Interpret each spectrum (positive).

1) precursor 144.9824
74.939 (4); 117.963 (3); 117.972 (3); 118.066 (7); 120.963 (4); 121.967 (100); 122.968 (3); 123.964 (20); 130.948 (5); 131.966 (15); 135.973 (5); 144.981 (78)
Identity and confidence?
Reads as inorganic or metal-containing ion. Confidence 0.80. RT 768 s.

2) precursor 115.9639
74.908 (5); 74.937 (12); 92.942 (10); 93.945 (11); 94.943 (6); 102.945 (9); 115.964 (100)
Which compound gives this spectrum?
Reads as inorganic or metal-containing ion. Confidence 0.80. RT 768 s.

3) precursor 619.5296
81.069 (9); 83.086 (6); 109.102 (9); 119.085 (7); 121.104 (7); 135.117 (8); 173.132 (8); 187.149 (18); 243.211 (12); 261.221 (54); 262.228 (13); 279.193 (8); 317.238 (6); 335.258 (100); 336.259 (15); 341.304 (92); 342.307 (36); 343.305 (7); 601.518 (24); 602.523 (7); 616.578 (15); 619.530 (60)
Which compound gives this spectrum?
Precursor loses H2O to 601.518. Fragment formulas: 601.518 C39H69O4+, 341.304 C21H41O3+, 335.258 C21H35O3+, 261.221 C18H29O+, 243.211 C18H27+, 187.149 C14H19+. Ion formula probably C39H71O5+. RT 772 s.

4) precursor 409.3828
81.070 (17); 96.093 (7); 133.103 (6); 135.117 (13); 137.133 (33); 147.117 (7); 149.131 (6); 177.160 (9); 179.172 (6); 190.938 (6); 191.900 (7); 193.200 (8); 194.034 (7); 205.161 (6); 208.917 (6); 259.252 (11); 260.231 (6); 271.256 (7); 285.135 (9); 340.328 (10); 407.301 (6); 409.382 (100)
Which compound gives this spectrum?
Main product ions: 147.117 C11H15+, 137.133 C10H17+, 135.117 C10H15+, 81.070 C6H9+. Ion formula probably C30H49+. RT 776 s.

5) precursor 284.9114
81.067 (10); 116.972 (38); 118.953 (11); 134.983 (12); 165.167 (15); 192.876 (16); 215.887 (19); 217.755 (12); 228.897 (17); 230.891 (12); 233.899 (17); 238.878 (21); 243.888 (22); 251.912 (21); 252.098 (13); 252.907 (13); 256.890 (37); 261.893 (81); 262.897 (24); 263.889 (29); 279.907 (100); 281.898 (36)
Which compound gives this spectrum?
Reads as inorganic or metal-containing ion. A better scan would help confirm this. Confidence 0.70. RT 780 s.

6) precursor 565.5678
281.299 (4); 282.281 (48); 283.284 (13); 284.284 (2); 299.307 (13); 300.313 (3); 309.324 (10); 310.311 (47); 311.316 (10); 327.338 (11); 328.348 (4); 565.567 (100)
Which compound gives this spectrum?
Fragments: 310.311 C20H40NO+, 282.281 C18H36NO+. Likely N-[2-(hexadecanoylamino)ethyl]octadecanamide, CCCCCCCCCCCCCCCCCC(=O)NCCNC(=O)CCCCCCCCCCCCCCC or a close isomer (C36H72N2O2, [M+H]+). Class: Fatty Acyls. Confidence 0.72. RT 784 s.
Structure candidates for C36H72N2O2 [M+H]+, most likely first: 72% N-[2-(hexadecanoylamino)ethyl]octadecanamide, CCCCCCCCCCCCCCCCCC(=O)NCCNC(=O)CCCCCCCCCCCCCCC | 28% none of these

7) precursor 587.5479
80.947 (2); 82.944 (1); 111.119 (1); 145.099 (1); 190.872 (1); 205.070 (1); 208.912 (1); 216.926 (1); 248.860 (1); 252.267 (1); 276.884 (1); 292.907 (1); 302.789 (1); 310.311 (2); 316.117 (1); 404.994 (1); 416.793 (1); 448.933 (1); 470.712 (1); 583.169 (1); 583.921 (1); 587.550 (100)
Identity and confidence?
Ion formula C36H72N2NaO2+; adduct and structure open. This ion alone may not settle the call. RT 784 s.

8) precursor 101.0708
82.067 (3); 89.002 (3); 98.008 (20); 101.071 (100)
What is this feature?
Ion formula probably C4H9N2O+. RT 788 s.

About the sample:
Organism or sample type: Citrus sinensis
Acquired on: maXis 4G
Preparation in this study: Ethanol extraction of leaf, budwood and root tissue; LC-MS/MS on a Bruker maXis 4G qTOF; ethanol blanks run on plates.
Disease rating: 3
Material: Leaf
Setting: orchard grove
Strain: Hamlin scion
Extract: ethanol
Genotype: rootstock Swingle
Study: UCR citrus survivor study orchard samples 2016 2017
